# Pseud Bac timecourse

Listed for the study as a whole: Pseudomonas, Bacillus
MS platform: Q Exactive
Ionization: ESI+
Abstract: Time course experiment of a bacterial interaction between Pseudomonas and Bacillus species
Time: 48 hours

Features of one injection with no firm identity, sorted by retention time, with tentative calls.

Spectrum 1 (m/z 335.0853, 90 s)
84.081:1 97.006:1 98.985:2 123.851:1 137.069:6[C5H10N2NaO+] 142.048:20[C4H9NNaO3+] 155.043:2 159.005:3 181.058:6[C6H10N2NaO3+] 199.069:100[C6H12N2NaO4+] 218.139:1 234.037:11[C9H9NNaO5+] 262.968:1 273.086:2 301.345:1 317.076:2 335.085:82[C13H16N2NaO7+ (precursor)]
Result: [M+Na]+ of C13H16N2O7; a weak lead is CC(O)C(NC(=O)CNC(=O)c1cccc(O)c1O)C(=O)O or something close to it.
Chance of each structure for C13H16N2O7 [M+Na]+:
  CC(O)C(NC(=O)CNC(=O)c1cccc(O)c1O)C(=O)O: 0.40
  other: 0.60

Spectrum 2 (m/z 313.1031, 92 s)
102.055:5[C4H8NO2+] 113.071:1 120.066:18[C4H10NO3+] 130.050:4 137.023:100[C7H5O3+] 159.077:69[C6H11N2O3+] 166.050:26[C8H8NO3+] 194.045:33[C9H8NO4+] 295.093:23[C13H15N2O6+]
Result: [M+H]+ of C13H16N2O7; a weak lead is CC(O)C(NC(=O)CNC(=O)c1cccc(O)c1O)C(=O)O or something close to it.
Chance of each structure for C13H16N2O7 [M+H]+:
  CC(O)C(NC(=O)CNC(=O)c1cccc(O)c1O)C(=O)O: 0.60
  other: 0.40

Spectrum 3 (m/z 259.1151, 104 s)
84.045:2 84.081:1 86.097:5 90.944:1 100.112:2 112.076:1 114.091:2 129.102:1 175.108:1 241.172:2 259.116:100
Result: Low-mass fragments fit 114.091 C6H12NO+, 100.112 C6H14N+, 86.097 C5H12N+, 84.081 C5H10N+, 84.045 C4H6NO+. Formula: undetermined. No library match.

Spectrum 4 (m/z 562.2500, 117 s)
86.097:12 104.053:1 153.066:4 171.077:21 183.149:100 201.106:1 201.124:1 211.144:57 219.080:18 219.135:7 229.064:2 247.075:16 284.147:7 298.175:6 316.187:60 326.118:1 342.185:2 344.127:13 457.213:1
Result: Low-mass fragments fit 171.077 C7H11N2O3+, 86.097 C5H12N+. Formula: undetermined. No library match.

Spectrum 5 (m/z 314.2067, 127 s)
77.938:2 84.045:4 84.081:2 86.097:30[C5H12N+] 98.096:14[C6H12N+] 110.072:2 112.112:17[C7H14N+] 116.070:4[C5H10NO2+] 127.087:2 141.138:4 155.118:48[C8H15N2O+] 169.134:30[C9H17N2O+] 183.113:3 197.093:4[C9H13N2O3+] 197.128:30[C10H17N2O2+] 201.123:100[C9H17N2O3+] 202.857:2 206.777:2 215.140:4 227.870:2 251.151:2 314.208:4[C15H28N3O4+ (precursor)]
Result: C15H28N3O4+; most likely C15H27N3O4 as [M+H]+. No structure assigned.

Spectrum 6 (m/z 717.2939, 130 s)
84.045:35[C4H6NO+] 86.097:11[C5H12N+] 102.055:68[C4H8NO2+] 130.050:11[C5H8NO3+] 140.071:18[C7H10NO2+] 181.060:10[C8H9N2O3+] 185.056:21[C7H9N2O4+] 185.093:9[C8H13N2O3+] 195.076:10[C9H11N2O3+] 197.128:10[C10H17N2O2+] 213.088:22 217.082:11 227.067:31 243.134:25[C11H19N2O4+] 245.077:100[C9H13N2O6+] 324.119:17[C14H18N3O6+] 338.098:8 342.130:9[C14H20N3O7+] 356.108:18 374.119:9 439.147:11 457.156:39
Result: C29H45N6O15+; most likely C29H44N6O15 as [M+H]+. No structure assigned.

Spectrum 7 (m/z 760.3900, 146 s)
82.896:3 86.097:5[C5H12N+] 91.908:4 120.081:4 141.103:4[C7H13N2O+] 149.042:3 169.097:5[C8H13N2O2+] 173.129:16[C8H17N2O2+] 201.123:13[C9H17N2O3+] 210.855:3 217.133:26[C13H17N2O+] 224.833:3 245.113:100[C10H17N2O5+] 489.235:14 548.858:5 725.050:4 747.372:4
Result: C36H54N7O11+; most likely C36H53N7O11 as [M+H]+. No structure assigned.

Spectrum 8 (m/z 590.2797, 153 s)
145.833:22 217.134:54[C13H17N2O+] 218.137:27[C9H17N5Na+] 237.122:52 238.123:29[C16H16NO+] 245.128:28[C14H17N2O2+] 351.211:91 355.677:24 363.208:24[C23H27N2O2+] 379.131:29 478.200:100
Result: C26H41N5NaO9+; most likely C26H41N5O9 as [M+Na]+. No structure assigned. This scan alone may not settle the call.

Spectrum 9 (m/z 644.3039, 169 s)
100.999:1[C2HN2O3+] 127.087:2[C6H11N2O+] 155.082:3[C7H11N2O2+] 199.108:1[C9H15N2O3+] 217.134:3[C13H17N2O+] 227.104:2 229.155:14[C11H21N2O3+] 232.768:1 285.121:2 302.151:2 303.131:7 344.182:2 382.173:2 400.185:12 457.830:1 501.248:10 547.253:22[C28H36N4NaO6+] 616.314:2[C32H43N5NaO6+] 644.306:100[C33H43N5NaO7+ (precursor)]
Result: C33H43N5NaO7+; most likely C33H43N5O7 as [M+Na]+. No structure assigned. This scan alone may not settle the call.
Chance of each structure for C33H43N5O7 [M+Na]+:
  CC(C)C(N)C(=O)NC(Cc1ccc(O)cc1)C(=O)N1CCCC1C(=O)NC(Cc1ccccc1)C(=O)N1CCCC1C(=O)O (in silico): 0.14
  CC(C)C(NC(=O)C(N)Cc1ccc(O)cc1)C(=O)N1CCCC1C(=O)NC(Cc1ccccc1)C(=O)N1CCCC1C(=O)O: 0.06
  other: 0.80

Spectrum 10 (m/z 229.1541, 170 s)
86.097:3[C5H12N+] 98.125:2 124.155:2 181.098:3[C9H13N2O2+] 183.149:13[C10H19N2O+] 229.154:100[C11H21N2O3+ (precursor)]
Result: Best ion formula, uncertain: C11H21N2O3+. This scan alone may not settle the call.

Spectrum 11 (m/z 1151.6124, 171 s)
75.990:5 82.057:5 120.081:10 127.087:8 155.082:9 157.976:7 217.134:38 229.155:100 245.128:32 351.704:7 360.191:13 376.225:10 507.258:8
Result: Low-mass fragments fit 127.087 C6H11N2O+, 120.081 C8H10N+. Formula: undetermined. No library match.

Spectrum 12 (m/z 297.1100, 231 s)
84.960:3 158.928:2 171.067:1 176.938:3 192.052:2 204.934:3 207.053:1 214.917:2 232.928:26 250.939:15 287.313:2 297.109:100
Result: Likely inorganic or metal-containing ion.

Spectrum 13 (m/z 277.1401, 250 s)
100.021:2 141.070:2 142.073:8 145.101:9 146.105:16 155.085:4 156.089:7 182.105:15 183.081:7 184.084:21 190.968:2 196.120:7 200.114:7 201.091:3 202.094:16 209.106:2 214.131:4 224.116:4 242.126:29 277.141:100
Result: The ion is C14H22NaO4+. This ion alone may not settle the call.

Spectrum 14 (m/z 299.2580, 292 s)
79.055:1 81.070:20[C6H9+] 83.086:11[C6H11+] 85.065:1 85.101:14[C6H13+] 89.060:2 95.086:25[C7H11+] 97.101:10[C7H13+] 103.075:2[C5H11O2+] 109.101:15[C8H13+] 111.117:6[C8H15+] 123.117:8[C9H15+] 125.133:2[C9H17+] 137.132:5[C10H17+] 151.148:2[C11H19+] 193.829:1 207.211:1 223.207:1 243.232:8[C15H31O2+] 271.699:1 299.258:100[C18H35O3+ (precursor)]
Result: A weak lead: MG 15:0, C18H36O4, [M+H-H2O]+.

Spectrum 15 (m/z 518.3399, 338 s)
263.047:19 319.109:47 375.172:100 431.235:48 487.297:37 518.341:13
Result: Precursor loses CH5N to 487.297. Formula candidates: C30H49NO4P+, score 0.37. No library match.

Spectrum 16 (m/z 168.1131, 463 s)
84.960:7 85.076:5[C4H9N2+] 86.060:16[C4H8NO+] 97.076:6[C5H9N2+] 109.076:100[C6H9N2+] 110.060:12[C6H8NO+] 117.960:14 118.967:4 123.091:5[C7H11N2+] 125.082:6 126.066:6[C5H8N3O+] 126.077:11 126.103:25[C6H12N3+] 126.127:5 127.061:5 127.087:9[C6H11N2O+] 135.970:4 144.965:9 150.103:9[C8H12N3+] 151.061:6 151.086:7[C8H11N2O+] 168.113:52[C8H14N3O+ (precursor)]
Result: C8H14N3O+; most likely C8H13N3O as [M+H]+. No structure assigned.

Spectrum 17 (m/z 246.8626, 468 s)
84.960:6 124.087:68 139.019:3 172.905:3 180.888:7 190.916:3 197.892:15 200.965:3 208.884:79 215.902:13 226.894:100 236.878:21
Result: Likely inorganic or metal-containing ion.
